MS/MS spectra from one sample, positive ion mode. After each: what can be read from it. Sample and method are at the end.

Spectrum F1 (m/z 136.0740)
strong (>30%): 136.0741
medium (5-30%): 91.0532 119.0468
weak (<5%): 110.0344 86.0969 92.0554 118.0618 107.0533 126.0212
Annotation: Ion formula C8H10NO+; adduct and structure open. A better scan would help confirm this. (p = 0.98). Eluted at 0.6 min.

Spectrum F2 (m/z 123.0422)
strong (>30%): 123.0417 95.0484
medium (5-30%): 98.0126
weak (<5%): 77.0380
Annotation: Fragments: 95.0484 C6H7O+, 77.0380 C6H5+. Tentative composition C7H7O2+. May be an in-source fragment. (p = 0.54). Eluted at 0.6 min.

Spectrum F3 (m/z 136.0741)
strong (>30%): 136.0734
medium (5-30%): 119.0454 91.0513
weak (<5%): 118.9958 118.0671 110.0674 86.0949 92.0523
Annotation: Ion formula C8H10NO+; adduct and structure open. A better scan would help confirm this. Eluted at 0.6 min.

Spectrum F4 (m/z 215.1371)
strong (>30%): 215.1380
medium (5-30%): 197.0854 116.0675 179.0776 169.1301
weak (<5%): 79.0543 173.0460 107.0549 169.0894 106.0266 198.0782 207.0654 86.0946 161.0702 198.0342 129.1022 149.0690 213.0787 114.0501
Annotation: Ion formula C10H19N2O3+; adduct and structure open. A better scan would help confirm this. Eluted at 0.7 min.

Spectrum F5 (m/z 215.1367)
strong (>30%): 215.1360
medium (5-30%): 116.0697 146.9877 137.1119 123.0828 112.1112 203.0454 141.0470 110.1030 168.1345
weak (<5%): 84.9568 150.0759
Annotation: Ion formula C10H19N2O3+; adduct and structure open. A better scan would help confirm this. Eluted at 0.6 min.

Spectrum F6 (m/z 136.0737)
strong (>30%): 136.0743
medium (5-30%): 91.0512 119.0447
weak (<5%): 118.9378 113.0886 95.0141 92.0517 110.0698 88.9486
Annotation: Tentative composition C8H10NO+. A better scan would help confirm this. Eluted at 0.6 min.

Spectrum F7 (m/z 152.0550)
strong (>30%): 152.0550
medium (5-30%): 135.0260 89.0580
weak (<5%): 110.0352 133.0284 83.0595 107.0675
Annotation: Ion formula C5H6N5O+; adduct and structure open. A better scan would help confirm this. Eluted at 0.7 min.

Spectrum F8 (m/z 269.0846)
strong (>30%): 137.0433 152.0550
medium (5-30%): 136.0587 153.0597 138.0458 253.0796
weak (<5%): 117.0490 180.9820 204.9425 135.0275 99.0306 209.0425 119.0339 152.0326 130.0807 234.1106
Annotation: Likely Inosine, O=c1nc[nH]c2c1ncn2C1OC(CO)C(O)C1O (C10H12N4O5, [M+H]+). Likely class: Purine nucleosides. (p = 0.77). Eluted at 0.8 min.
Ranked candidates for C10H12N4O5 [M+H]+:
- Inosine, O=c1nc[nH]c2c1ncn2C1OC(CO)C(O)C1O 77%
- Allopurinol riboside, OCC1OC(n2ncc3c(O)ncnc32)C(O)C1O 4%
- other 19%

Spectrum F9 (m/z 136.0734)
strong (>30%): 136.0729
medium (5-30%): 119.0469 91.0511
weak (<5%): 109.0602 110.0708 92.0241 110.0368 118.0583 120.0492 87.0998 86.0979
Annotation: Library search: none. No formula scored well. Neutral losses: NH3 to 119.0469, CH3NO to 91.0511. Eluted at 0.6 min.

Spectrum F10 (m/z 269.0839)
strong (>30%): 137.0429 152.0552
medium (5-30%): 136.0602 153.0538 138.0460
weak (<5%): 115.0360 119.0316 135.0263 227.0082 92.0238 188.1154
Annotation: Likely Inosine, O=c1nc[nH]c2c1ncn2C1OC(CO)C(O)C1O (C10H12N4O5, [M+H]+). Likely class: Purine nucleosides. (p = 0.78). Eluted at 0.9 min.
Ranked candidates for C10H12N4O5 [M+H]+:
- Inosine, O=c1nc[nH]c2c1ncn2C1OC(CO)C(O)C1O 78%
- Allopurinol riboside, OCC1OC(n2ncc3c(O)ncnc32)C(O)C1O 4%
- other 18%

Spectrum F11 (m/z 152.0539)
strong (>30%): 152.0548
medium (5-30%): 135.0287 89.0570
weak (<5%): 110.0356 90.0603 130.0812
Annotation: Tentative composition C4H10NO5+. A better scan would help confirm this. Eluted at 0.7 min.

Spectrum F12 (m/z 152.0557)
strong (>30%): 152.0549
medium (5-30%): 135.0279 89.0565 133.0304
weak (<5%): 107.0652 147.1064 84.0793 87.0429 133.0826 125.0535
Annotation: Tentative composition C5H6N5O+. Eluted at 0.6 min.

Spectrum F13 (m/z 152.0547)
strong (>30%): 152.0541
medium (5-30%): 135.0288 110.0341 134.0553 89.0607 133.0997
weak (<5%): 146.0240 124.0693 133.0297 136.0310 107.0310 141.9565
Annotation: Fragment formulas: 135.0288 C5H3N4O+, 110.0341 C4H4N3O+. Ion formula C5H6N5O+; adduct and structure open. Eluted at 0.6 min.

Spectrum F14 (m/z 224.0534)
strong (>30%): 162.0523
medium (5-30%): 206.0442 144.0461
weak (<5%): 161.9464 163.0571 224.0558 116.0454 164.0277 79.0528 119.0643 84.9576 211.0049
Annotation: Ion C10H10NO5+, likely [M+H]+ of C10H9NO5; structure open. A better scan would help confirm this. (p = 0.88). Eluted at 0.9 min.
Ranked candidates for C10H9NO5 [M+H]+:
- 2,3-dihydro-3,5-dihydroxy-2-oxo-3-indoleacetic acid, O=C(O)CC1(O)C(=O)Nc2ccc(O)cc21 36%
- CC1(OC(=O)O)CC2=CC(=O)C(=O)C=C2N1 4%
- 4,6-dihydroxy-2-oxo-1,3-dihydroquinoline-4-carboxylic acid, O=C1CC(O)(C(=O)O)c2cc(O)ccc2N1 3%
- other 57%

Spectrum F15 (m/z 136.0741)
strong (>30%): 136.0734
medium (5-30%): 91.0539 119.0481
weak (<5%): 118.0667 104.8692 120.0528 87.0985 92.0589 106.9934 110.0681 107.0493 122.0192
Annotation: Ion formula C8H10NO+; adduct and structure open. A better scan would help confirm this. (p = 0.95). Eluted at 0.6 min.

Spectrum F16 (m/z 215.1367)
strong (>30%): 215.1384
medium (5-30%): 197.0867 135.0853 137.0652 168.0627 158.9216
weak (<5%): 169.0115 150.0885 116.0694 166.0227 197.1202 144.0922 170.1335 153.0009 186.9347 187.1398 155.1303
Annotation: Ion formula C10H19N2O3+; adduct and structure open. A better scan would help confirm this. Eluted at 0.7 min.

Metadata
Species: Homo sapiens
Mass spectrometer: maXis
Study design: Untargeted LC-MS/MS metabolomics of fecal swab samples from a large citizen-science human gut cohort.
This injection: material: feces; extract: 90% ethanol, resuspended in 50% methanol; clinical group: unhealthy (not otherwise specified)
Data set: AmericanGut3K dataset
Keywords: Fecal
